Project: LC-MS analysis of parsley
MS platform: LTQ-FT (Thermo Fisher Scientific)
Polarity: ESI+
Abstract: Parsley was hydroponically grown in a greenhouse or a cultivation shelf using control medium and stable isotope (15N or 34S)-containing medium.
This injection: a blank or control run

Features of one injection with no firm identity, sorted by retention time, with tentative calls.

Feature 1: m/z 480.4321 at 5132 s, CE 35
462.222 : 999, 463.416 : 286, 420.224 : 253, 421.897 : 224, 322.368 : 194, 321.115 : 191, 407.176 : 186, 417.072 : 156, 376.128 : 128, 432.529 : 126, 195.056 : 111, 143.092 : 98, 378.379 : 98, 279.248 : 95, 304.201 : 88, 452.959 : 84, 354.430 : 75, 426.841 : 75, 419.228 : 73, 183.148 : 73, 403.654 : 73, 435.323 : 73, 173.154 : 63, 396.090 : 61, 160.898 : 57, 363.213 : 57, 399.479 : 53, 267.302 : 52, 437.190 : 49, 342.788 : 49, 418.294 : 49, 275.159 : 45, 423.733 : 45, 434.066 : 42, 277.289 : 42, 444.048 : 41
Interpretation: Unknown. The spectrum may be mixed.

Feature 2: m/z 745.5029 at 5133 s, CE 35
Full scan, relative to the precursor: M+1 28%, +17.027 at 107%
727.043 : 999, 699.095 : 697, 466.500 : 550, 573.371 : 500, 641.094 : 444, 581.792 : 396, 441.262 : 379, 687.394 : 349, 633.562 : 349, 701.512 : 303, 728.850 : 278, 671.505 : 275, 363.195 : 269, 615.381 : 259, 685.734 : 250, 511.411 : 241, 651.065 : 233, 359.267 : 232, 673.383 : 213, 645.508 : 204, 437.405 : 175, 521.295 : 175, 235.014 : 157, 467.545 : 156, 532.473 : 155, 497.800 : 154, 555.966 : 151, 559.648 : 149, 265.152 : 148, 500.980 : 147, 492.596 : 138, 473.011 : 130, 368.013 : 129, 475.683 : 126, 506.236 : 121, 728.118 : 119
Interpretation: Losses from the precursor: CO2 to 701.512, C2H2O3 to 671.505.

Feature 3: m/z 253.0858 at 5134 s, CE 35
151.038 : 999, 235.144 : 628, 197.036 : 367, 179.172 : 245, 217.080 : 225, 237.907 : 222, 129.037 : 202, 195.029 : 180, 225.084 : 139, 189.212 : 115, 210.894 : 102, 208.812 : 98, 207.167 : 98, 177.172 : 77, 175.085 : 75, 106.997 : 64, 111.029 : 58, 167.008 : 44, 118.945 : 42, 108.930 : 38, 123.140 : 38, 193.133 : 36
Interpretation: Ion formula probably C16H13O3+. Much of the strong signal is not assigned to this ion.

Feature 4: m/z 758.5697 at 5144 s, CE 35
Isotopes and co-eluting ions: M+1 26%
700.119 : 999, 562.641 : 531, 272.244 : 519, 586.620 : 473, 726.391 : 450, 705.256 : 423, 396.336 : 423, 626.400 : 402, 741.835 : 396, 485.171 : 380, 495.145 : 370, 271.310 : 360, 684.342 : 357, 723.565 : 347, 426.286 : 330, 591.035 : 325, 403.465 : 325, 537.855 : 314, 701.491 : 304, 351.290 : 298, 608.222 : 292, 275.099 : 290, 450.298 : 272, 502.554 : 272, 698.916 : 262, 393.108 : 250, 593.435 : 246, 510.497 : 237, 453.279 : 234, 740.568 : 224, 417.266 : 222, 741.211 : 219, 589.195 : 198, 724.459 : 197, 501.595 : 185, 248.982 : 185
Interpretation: Ion formula probably C42H81NO8P+. This scan alone may not settle the call. Much of the strong signal is not assigned to this ion.

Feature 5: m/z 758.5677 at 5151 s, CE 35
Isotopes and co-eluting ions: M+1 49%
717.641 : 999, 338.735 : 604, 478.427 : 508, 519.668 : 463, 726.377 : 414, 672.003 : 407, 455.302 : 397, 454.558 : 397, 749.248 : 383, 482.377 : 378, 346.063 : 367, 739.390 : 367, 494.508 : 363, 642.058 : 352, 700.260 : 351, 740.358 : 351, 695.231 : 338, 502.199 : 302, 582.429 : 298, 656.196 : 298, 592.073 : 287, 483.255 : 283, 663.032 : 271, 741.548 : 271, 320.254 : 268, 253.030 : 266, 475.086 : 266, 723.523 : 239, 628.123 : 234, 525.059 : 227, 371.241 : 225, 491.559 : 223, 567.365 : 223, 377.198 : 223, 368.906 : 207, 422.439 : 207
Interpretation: Ion formula probably C42H81NO8P+. This scan alone may not settle the call. Much of the strong signal is not assigned to this ion.

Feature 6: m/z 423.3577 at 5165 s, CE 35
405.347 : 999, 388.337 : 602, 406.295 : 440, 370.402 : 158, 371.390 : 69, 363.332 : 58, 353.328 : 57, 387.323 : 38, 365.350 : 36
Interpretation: Ion formula probably C25H47N2O3+. Much of the strong signal is not assigned to this ion.

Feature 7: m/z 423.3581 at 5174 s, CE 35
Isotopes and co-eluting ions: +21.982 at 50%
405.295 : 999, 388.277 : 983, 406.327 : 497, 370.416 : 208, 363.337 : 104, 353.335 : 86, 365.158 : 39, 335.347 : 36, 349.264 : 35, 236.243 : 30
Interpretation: Ion formula probably C25H47N2O3+. This scan alone may not settle the call. Much of the strong signal is not assigned to this ion.

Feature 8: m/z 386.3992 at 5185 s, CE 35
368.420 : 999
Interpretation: Ion formula probably C24H52NO2+. Much of the strong signal is not assigned to this ion.

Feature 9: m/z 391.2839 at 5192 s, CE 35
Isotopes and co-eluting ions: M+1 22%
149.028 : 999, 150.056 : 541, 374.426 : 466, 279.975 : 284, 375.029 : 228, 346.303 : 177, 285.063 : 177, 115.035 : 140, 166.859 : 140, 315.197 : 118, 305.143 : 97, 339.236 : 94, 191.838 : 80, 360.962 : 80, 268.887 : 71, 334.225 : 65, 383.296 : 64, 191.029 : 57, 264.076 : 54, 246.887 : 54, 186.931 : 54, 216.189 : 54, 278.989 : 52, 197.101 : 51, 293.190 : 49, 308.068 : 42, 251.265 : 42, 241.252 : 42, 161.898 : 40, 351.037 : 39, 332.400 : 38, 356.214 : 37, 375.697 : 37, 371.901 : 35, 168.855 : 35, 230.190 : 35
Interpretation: Ion formula probably C24H39O4+. Much of the strong signal is not assigned to this ion.

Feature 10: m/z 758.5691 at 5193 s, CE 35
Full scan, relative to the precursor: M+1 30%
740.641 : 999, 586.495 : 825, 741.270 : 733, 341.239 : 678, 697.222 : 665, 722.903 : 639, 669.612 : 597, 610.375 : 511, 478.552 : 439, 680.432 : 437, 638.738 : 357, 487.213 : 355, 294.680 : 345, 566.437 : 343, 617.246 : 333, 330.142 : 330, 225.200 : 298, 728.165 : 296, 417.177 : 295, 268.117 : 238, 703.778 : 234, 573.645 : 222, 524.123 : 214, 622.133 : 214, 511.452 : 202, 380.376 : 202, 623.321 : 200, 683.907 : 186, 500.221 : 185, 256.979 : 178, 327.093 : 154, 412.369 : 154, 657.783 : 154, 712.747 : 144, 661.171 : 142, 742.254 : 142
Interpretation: Ion formula probably C42H81NO8P+. Much of the strong signal is not assigned to this ion.

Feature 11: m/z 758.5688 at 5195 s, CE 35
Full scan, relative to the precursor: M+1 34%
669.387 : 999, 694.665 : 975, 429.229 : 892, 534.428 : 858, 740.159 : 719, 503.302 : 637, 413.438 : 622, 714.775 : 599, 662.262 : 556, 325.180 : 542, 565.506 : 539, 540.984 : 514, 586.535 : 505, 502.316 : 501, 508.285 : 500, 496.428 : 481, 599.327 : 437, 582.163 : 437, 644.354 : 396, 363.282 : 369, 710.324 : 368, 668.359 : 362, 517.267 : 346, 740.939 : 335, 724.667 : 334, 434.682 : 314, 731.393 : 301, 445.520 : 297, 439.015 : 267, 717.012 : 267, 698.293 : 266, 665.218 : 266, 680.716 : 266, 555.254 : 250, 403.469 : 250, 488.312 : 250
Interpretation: Ion formula probably C42H81NO8P+. Much of the strong signal is not assigned to this ion.

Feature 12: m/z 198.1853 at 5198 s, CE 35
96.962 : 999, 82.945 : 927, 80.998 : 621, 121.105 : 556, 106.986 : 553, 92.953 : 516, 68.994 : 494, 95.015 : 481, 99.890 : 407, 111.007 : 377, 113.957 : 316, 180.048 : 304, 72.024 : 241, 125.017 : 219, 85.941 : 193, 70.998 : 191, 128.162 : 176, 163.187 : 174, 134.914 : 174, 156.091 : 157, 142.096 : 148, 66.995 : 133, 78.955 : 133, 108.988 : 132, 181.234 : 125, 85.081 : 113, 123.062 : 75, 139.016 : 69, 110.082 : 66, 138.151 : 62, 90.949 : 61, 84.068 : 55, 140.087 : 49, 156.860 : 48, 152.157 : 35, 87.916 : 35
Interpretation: Ion formula probably C12H24NO+. Much of the strong signal is not assigned to this ion.

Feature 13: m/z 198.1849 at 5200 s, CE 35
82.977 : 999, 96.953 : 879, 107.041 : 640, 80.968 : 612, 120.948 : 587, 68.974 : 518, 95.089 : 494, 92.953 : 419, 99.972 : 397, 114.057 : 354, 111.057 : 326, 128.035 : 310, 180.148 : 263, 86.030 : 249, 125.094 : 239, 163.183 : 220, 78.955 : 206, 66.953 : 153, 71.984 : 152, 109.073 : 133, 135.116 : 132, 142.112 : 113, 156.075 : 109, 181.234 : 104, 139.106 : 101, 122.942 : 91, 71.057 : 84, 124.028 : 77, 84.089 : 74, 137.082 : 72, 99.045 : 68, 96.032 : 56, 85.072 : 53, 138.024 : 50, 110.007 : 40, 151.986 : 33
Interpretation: Ion formula probably C12H24NO+. This scan alone may not settle the call. Much of the strong signal is not assigned to this ion.

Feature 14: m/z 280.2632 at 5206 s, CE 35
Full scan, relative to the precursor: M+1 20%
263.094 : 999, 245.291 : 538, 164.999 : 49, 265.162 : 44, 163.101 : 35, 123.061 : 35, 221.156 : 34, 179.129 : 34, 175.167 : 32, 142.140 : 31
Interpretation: Ion formula probably C18H34NO+. This scan alone may not settle the call. Much of the strong signal is not assigned to this ion.

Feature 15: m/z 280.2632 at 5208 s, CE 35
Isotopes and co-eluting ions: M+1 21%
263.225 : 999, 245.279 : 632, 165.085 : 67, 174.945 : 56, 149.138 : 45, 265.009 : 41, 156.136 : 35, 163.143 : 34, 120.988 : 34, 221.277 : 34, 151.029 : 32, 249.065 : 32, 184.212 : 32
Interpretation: Ion formula probably C18H34NO+.

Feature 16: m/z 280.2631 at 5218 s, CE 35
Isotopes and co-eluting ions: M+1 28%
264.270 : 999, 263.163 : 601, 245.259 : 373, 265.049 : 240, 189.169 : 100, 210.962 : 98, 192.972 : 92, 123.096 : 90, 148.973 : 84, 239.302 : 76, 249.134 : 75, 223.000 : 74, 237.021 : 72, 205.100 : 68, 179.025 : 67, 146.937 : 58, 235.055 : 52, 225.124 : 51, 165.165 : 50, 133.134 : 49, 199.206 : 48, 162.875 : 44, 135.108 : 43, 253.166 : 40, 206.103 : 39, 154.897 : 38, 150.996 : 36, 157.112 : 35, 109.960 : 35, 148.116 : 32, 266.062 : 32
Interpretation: Ion formula probably C18H34NO+. Much of the strong signal is not assigned to this ion.
